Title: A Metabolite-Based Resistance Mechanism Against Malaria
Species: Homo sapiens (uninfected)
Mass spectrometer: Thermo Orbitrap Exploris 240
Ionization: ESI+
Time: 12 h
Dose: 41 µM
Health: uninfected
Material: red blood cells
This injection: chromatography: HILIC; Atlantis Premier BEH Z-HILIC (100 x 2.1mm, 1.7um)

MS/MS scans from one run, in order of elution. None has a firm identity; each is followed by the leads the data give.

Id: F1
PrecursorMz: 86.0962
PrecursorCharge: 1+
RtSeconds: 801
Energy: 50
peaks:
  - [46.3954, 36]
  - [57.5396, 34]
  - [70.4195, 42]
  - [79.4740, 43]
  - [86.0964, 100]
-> The ion is C5H12N+. A better scan would help confirm this. Much of the strong signal is not assigned to this ion.

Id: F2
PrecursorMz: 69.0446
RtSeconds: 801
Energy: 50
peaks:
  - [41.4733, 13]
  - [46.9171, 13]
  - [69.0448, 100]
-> The ion is C3H5N2+. Possibly formed in the source.

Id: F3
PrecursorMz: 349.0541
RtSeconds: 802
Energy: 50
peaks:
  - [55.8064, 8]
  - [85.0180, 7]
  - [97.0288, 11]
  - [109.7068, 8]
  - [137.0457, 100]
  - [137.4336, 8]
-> Tentatively Inosine-5'-monophosphate, O=c1nc[nH]c2c1ncn2C1OC(COP(=O)(O)O)C(O)C1O (C10H13N4O8P, [M+H]+).
Candidates for C10H13N4O8P [M+H]+, with the chance of each: 60% Inosine-5'-monophosphate, O=c1nc[nH]c2c1ncn2C1OC(COP(=O)(O)O)C(O)C1O; 6% O=P(O)(O)OCC1OC(n2cnc3nc(O)ncc32)C(O)C1O; 6% Inosine 2'-phosphate, O=c1nc[nH]c2c1ncn2C1OC(CO)C(O)C1OP(=O)(O)O; 28% not listed
Fragment ions: m/z 97.0288 C5H5O2+; m/z 137.0457 C5H5N4O+

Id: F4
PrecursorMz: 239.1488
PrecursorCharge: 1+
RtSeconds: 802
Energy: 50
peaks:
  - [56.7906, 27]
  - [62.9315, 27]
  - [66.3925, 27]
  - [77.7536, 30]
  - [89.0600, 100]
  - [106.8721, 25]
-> Best ion formula, uncertain: C10H23O6+. Much of the strong signal is not assigned to this ion.

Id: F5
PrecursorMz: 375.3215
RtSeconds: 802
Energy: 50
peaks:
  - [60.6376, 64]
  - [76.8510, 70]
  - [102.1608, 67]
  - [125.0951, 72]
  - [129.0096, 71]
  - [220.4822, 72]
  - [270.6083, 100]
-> Best ion formula, uncertain: C20H43N2O4+. A better scan would help confirm this. Much of the strong signal is not assigned to this ion.

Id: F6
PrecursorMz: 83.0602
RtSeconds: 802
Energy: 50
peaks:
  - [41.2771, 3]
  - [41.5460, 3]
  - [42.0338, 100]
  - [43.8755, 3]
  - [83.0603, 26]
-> The ion is C4H7N2+. A better scan would help confirm this.
Fragment ions: m/z 42.0338 C2H4N+; m/z 83.0603 C4H7N2+ precursor

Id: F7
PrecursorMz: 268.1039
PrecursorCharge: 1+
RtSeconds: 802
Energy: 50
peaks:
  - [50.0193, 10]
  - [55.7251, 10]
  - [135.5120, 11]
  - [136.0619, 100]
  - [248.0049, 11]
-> Best ion formula, uncertain: C10H14N5O4+.
Candidates for C10H13N5O4 [M+H]+, with the chance of each: 25% 2-(hydroxymethyl)-5-(2-imino-1H-purin-9-yl)oxolane-3,4-diol, N=c1nc2c(c[nH]1)ncn2C1OC(CO)C(O)C1O; 5% Adenosine, Nc1ncnc2c1ncn2C1OC(CO)C(O)C1O; 4% 2-(6-aminopurin-9-yl)oxane-3,4,5-triol, Nc1ncnc2c1ncn2C1OCC(O)C(O)C1O; 66% not listed
Fragment ions: m/z 136.0619 C5H6N5+

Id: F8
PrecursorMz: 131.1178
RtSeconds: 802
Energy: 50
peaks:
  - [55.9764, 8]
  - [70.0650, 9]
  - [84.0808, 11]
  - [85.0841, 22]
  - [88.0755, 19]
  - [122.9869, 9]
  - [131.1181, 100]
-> C6H15N2O+; most likely C6H14N2O as [M+H]+. No structure assigned.
Candidates for C6H14N2O [M+H]+, with the chance of each: 17% 1-Piperazineethanol, OCCN1CCNCC1; 83% not listed
Fragment ions: m/z 70.0650 C4H8N+; m/z 84.0808 C5H10N+; m/z 88.0755 C4H10NO+; m/z 131.1181 C6H15N2O+ precursor

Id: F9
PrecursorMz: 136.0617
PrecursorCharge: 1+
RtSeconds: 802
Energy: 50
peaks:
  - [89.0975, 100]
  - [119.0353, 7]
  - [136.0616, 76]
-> The ion is C5H6N5+.

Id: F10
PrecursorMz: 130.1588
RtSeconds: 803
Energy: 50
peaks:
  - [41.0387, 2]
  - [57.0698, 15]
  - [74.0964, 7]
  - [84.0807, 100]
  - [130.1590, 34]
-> Best ion formula, uncertain: C8H20N+. Much of the strong signal is not assigned to this ion. The spectrum may be mixed.

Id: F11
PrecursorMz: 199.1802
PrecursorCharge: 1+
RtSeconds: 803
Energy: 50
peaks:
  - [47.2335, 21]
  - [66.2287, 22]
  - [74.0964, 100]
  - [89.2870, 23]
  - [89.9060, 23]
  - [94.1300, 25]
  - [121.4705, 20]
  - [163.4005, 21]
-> The ion is C11H23N2O+. Much of the strong signal is not assigned to this ion.

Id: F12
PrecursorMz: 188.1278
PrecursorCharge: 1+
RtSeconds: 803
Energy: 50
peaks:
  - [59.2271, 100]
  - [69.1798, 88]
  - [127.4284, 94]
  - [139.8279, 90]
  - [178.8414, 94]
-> The ion is C9H18NO3+. A better scan would help confirm this. Much of the strong signal is not assigned to this ion.

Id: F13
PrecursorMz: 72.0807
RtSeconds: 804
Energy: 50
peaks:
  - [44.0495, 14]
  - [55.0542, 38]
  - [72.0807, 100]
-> C4H10N+; most likely C4H9N as [M+H]+. No structure assigned.
Candidates, with the chance of each: 22% Pyrrolidine, C1CCNC1 as [M+H]+; 3% 1-aminobutan-2-ol, CCC(O)CN as [M+H-H2O]+; 75% not listed
Fragment ions: m/z 44.0495 C2H6N+; m/z 55.0542 C4H7+; m/z 72.0807 C4H10N+ precursor

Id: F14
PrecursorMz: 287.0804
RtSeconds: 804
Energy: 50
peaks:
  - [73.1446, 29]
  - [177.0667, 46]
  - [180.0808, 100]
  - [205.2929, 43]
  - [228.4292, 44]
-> Best ion formula, uncertain: C9H21O6P2+. A better scan would help confirm this. Much of the strong signal is not assigned to this ion.

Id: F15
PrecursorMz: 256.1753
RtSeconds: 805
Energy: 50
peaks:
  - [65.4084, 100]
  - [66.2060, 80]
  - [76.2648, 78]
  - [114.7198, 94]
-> The ion is C10H26NO6+. Another ion of the same compound would help confirm this. Much of the strong signal is not assigned to this ion.
